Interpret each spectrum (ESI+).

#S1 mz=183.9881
165.978 86.5 [C7H4NS2+ loss of H2O]
183.988 100.0 [precursor]
Assignment: C7H6NOS2+; most likely C7H5NOS2 as [M+H]+. No structure assigned. A better scan would help confirm this. RT = 17.3 min

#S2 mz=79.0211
61.011 18.6 [C2H5S+ loss of H2O]
62.018 4.2
62.990 1.7
63.998 52.3
79.021 100.0 [precursor]
Assignment: C2H6OS, seen as [M+H]+; assigned to Dimethyl sulfoxide, C[S+](C)[O-]. RT = 17.3 min.
Structure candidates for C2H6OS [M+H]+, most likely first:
0.90 Dimethyl sulfoxide, C[S+](C)[O-]
0.10 something else

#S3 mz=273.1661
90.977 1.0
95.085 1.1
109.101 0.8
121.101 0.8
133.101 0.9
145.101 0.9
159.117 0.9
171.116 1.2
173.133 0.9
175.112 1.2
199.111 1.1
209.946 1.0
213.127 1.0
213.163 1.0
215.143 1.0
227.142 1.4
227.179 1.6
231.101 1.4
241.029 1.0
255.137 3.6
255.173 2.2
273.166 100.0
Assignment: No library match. No formula scored well. Fragments with one fitting formula: 173.133 C13H17+, 171.116 C13H15+, 159.117 C12H15+, 145.101 C11H13+, 133.101 C10H13+, 121.101 C9H13+, 109.101 C8H13+, 95.085 C7H11+. RT = 17.3 min

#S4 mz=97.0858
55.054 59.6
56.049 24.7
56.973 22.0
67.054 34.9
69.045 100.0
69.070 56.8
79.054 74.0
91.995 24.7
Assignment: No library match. No formula scored well. RT = 17.3 min

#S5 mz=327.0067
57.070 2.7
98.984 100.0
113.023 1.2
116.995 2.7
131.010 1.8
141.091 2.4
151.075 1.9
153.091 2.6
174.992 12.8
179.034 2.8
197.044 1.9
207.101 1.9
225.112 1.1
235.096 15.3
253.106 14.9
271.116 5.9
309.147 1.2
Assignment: Composition C9H19Cl3O4P+; not identified further. Likely class: Organic phosphoric acids and derivatives. A better scan would help confirm this. RT = 17.3 min

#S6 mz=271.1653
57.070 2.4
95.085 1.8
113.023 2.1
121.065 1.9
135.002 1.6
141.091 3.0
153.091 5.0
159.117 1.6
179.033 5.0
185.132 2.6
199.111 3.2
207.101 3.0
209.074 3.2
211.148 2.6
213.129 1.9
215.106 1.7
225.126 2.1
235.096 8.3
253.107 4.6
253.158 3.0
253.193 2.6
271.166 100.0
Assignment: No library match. No formula scored well. Fragments with one fitting formula: 159.117 C12H15+, 141.091 C8H13O2+, 121.065 C8H9O+, 113.023 C5H5O3+, 95.085 C7H11+, 57.070 C4H9+. RT = 17.4 min

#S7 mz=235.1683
57.070 10.5 [C4H9+]
86.096 7.2
95.085 9.7 [C7H11+]
105.070 7.3 [C8H9+]
107.085 9.3 [C8H11+]
109.101 7.2 [C8H13+]
119.085 10.8 [C9H11+]
121.101 7.0 [C9H13+]
133.101 11.9 [C10H13+]
147.116 7.8 [C11H15+ loss of C4H8O2]
159.117 6.9 [C12H15+ loss of C3H8O2]
161.096 9.9 [C11H13O+ loss of C4H10O]
161.132 12.7 [C12H17+ loss of C3H6O2]
175.111 11.3 [C12H15O+ loss of C3H8O]
175.148 18.9 [C13H19+ loss of C2H4O2]
179.034 12.1
179.085 87.9
179.106 8.2 [C11H15O2+ loss of C4H8]
189.164 19.6 [C14H21+ loss of CH2O2]
199.147 9.7 [C15H19+ loss of 2 H2O]
217.158 29.0 [C15H21O+ loss of H2O]
235.168 100.0 [precursor]
Assignment: Composition C15H23O2+; not identified further. RT = 17.4 min.
Structure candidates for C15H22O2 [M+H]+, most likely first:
0.46 Valerenic acid, CC(=CC1CCC(C)C2CCC(C)=C12)C(=O)O
0.54 something else

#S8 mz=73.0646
53.002 2.0
53.039 3.4
55.054 100.0 [C4H7+ loss of H2O]
58.041 2.7
73.065 65.1 [precursor]
Assignment: C4H9O+; most likely C4H8O as [M+H]+. No structure assigned. Likely class: Organooxygen compounds. RT = 17.4 min.
Structure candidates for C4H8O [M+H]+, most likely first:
0.47 Butanone, CCC(C)=O
0.11 2-methylpropanal, CC(C)C=O
0.42 something else

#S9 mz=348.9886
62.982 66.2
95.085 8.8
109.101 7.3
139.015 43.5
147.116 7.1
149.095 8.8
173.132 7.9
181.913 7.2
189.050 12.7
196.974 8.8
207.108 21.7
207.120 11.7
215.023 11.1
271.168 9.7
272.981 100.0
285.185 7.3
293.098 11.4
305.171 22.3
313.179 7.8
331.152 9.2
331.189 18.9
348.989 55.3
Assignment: [M+Na]+ of C9H18Cl3O4P; a weak lead is Tris(1-chloro-2-propyl)phosphate, CC(CCl)OP(=O)(OC(C)CCl)OC(C)CCl or something close to it. RT = 17.4 min

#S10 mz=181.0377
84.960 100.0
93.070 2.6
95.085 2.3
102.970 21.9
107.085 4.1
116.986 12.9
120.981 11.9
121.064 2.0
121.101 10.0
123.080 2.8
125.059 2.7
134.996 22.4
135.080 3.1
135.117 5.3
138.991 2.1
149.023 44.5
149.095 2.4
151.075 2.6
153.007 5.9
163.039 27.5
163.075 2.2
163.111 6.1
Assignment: Reads as calcium adduct ion (CaC4H13O5+). RT = 17.4 min

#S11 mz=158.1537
57.070 3.1 [C4H9+]
58.065 1.4 [C3H8N+]
71.085 2.4 [C5H11+ loss of C4H9NO]
84.959 10.3
88.076 3.7 [C4H10NO+ loss of C5H10]
94.065 0.8
98.059 0.8
102.091 11.0 [C5H12NO+ loss of C4H8]
102.970 2.7
111.968 1.0
128.070 3.5
143.996 0.9
158.154 100.0 [precursor]
Assignment: C9H20NO+; most likely C9H19NO as [M+H]+. No structure assigned. A better scan would help confirm this. RT = 17.5 min

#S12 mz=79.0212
61.011 19.6 [C2H5S+ loss of H2O]
62.018 4.6
62.990 1.5
63.998 52.2
79.021 100.0 [precursor]
Assignment: C2H6OS, seen as [M+H]+; assigned to Dimethyl sulfoxide, C[S+](C)[O-]. RT = 17.5 min.
Structure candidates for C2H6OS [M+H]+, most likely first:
0.90 Dimethyl sulfoxide, C[S+](C)[O-]
0.10 something else

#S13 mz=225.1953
61.040 1.4
83.085 1.8 [C6H11+]
95.085 1.9 [C7H11+]
100.112 28.7 [C6H14N+]
109.065 1.7 [C7H9O+]
109.101 1.7 [C8H13+]
121.065 2.2 [C8H9O+]
121.101 1.4 [C9H13+]
123.080 1.7 [C8H11O+]
137.133 1.3 [C10H17+ loss of C3H8N2O]
143.118 3.8 [C7H15N2O+ loss of C6H10]
147.116 1.6 [C11H15+ loss of C2H10N2O]
149.096 4.2
161.132 1.4 [C12H17+ loss of CH8N2O]
169.101 2.2
179.143 1.7 [C12H19O+ loss of CH6N2]
183.116 2.5
197.132 1.2
207.117 1.3
207.138 2.7
212.121 1.3
225.196 100.0 [precursor]
Assignment: [M+H]+ of C13H24N2O; best candidate, uncertain: Dicyclohexylurea, O=C(NC1CCCCC1)NC1CCCCC1. RT = 17.5 min.
Structure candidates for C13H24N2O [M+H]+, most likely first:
0.58 Dicyclohexylurea, O=C(NC1CCCCC1)NC1CCCCC1
0.42 something else

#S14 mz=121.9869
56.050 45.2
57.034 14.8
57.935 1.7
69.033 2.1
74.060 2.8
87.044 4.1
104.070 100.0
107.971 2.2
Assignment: Likely inorganic or metal-containing ion. A better scan would help confirm this. RT = 17.5 min

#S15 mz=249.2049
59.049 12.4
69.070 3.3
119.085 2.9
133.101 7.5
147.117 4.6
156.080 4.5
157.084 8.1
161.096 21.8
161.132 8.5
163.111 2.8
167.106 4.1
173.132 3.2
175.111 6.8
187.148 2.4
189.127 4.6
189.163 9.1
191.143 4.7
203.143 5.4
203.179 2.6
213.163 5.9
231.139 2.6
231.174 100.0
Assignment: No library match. No formula scored well. Fragments with one fitting formula: 59.049 C3H7O+. RT = 17.5 min

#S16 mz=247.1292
105.033 3.3 [C7H5O+]
105.070 3.3 [C8H9+]
133.101 3.8 [C10H13+]
145.101 5.3 [C11H13+]
147.117 3.6 [C11H15+]
159.117 3.7 [C12H15+ loss of CH5NaO3]
173.096 8.4 [C12H13O+ loss of CH7NaO2]
173.132 5.4 [C13H17+ loss of H3NaO3]
185.132 3.1
187.111 6.5 [C13H15O+ loss of H5NaO2]
187.148 11.4
189.127 3.3 [C13H17O+ loss of H3NaO2]
191.107 3.6 [C12H15O2+ loss of CH5NaO]
201.127 10.3
201.164 7.8
203.143 2.7
205.122 5.5 [C13H17O2+ loss of H3NaO]
205.158 15.4
211.147 3.2
229.122 5.8
229.158 10.4
247.130 100.0 [precursor]
Assignment: Tentative composition C13H20NaO3+. RT = 17.5 min

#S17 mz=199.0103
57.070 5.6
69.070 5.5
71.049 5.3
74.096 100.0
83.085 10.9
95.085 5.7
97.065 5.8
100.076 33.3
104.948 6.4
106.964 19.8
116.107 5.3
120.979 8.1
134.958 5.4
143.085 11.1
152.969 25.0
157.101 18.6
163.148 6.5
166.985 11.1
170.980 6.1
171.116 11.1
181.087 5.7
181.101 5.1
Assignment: Reads as nickel adduct ion (NiC4H13O5+). RT = 17.5 min

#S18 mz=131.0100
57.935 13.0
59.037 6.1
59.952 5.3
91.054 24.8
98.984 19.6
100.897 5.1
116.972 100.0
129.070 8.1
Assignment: Likely inorganic or metal-containing ion. RT = 17.5 min

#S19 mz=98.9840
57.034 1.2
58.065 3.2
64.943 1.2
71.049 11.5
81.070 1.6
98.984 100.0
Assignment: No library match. No formula scored well. RT = 17.5 min

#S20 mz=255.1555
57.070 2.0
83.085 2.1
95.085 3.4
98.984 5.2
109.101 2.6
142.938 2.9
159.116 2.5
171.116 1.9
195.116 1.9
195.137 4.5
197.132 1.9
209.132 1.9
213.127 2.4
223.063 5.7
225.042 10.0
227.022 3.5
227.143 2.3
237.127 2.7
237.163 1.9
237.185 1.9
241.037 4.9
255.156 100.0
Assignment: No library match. No formula scored well. Fragments with one fitting formula: 83.085 C6H11+, 57.070 C4H9+. RT = 17.6 min

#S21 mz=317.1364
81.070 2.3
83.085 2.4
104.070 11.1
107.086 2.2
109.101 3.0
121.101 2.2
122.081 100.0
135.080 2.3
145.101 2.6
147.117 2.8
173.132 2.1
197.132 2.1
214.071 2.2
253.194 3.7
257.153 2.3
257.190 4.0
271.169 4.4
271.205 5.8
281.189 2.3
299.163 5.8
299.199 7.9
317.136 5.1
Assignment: Tentative composition C18H21O5+. The call may need more than this one scan. Much of the strong signal is not assigned to this ion. RT = 17.6 min

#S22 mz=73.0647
53.002 1.9
53.039 2.5
55.054 100.0 [C4H7+ loss of H2O]
58.041 3.0
73.065 57.6 [precursor]
Assignment: C4H9O+; most likely C4H8O as [M+H]+. No structure assigned. Likely class: Organooxygen compounds. RT = 17.6 min.
Structure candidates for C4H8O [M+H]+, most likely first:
0.47 Butanone, CCC(C)=O
0.11 2-methylpropanal, CC(C)C=O
0.42 something else

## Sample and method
Instrument: Q Exactive HF
Preparation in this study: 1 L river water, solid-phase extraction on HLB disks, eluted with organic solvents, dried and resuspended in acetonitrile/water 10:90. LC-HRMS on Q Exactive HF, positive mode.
Material: river surface water
Extract: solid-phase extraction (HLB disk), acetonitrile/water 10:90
Method: LC-HRMS Q Exactive HF, positive mode
Setting: river, Luxembourg monitoring
Title: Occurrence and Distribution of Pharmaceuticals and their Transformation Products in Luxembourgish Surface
